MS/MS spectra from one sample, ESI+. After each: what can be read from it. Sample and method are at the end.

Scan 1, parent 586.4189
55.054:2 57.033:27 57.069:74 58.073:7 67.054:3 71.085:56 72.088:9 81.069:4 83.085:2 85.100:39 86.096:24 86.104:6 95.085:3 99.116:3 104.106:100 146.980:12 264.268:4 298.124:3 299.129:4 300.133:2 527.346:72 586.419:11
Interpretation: Tentatively the lipid LPC O-22:1 (C30H62NO6P, [M+Na]+). A better scan would help confirm this. Observed at 891 s.
Assigned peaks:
57.033 C3H5O+
57.069 C4H9+
71.085 C5H11+
85.100 C6H13+
86.096 C5H12N+
104.106 C5H14NO+
146.980 C2H5NaO4P+
586.419 C30H62NNaO6P+ (precursor)

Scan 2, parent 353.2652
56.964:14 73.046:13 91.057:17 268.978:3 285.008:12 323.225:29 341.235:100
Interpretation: Reads as siloxane background ion. A better scan would help confirm this. Observed at 891 s.

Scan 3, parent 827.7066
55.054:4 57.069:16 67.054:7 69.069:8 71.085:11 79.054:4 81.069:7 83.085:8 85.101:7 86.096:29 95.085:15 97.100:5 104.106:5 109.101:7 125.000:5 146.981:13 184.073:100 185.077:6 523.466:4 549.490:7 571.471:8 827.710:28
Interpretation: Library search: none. No confident formula. Fragments with one fitting formula: 109.101 C8H13+, 95.085 C7H11+, 86.096 C5H12N+, 85.101 C6H13+, 83.085 C6H11+, 81.069 C6H9+, 71.085 C5H11+, 69.069 C5H9+, 67.054 C5H7+, 57.069 C4H9+. Observed at 892 s.

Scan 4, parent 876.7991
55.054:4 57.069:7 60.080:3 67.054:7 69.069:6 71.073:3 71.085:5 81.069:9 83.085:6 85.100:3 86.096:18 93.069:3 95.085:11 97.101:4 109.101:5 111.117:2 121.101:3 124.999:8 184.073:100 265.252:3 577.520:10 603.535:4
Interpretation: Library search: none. No confident formula. Fragments with one fitting formula: 95.085 C7H11+, 86.096 C5H12N+, 83.085 C6H11+, 81.069 C6H9+, 69.069 C5H9+, 67.054 C5H7+, 57.069 C4H9+. Observed at 892 s.

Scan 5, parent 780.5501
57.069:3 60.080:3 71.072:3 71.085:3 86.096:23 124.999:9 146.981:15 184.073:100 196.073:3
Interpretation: Tentatively the lipid PC 36:5 (C44H78NO8P, [M+H]+). Observed at 892 s.
Assigned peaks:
86.096 C5H12N+
124.999 C2H6O4P+
184.073 C5H15NO4P+

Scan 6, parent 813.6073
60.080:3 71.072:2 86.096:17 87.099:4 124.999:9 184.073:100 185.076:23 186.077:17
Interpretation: Best ion formula, uncertain: C43H87N2NaO8P+. Another ion of the same compound would help confirm this. Observed at 893 s.
Assigned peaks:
86.096 C5H12N+

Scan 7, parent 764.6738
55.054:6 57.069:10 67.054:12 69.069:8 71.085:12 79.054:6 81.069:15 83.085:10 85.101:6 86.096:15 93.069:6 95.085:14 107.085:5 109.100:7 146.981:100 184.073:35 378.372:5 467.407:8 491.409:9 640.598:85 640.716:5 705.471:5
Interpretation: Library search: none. No confident formula. Fragments with one fitting formula: 109.100 C8H13+, 95.085 C7H11+, 93.069 C7H9+, 86.096 C5H12N+, 85.101 C6H13+, 83.085 C6H11+, 81.069 C6H9+, 79.054 C6H7+, 71.085 C5H11+, 69.069 C5H9+, 67.054 C5H7+, 57.069 C4H9+, 55.054 C4H7+. Observed at 893 s.

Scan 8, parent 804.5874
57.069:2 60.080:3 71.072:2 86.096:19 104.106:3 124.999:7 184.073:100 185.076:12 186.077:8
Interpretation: Best ion formula, uncertain: C47H83NO7P+. Observed at 893 s.
Assigned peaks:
86.096 C5H12N+
124.999 C2H6O4P+
184.073 C5H15NO4P+

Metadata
Organism: Homo sapiens
MS platform: Orbitrap Fusion Lumos
Extract: cold ethanol protein precipitation
Method: C18 HSS T3, positive mode
Material: plasma (NIST SRM 1950)
Data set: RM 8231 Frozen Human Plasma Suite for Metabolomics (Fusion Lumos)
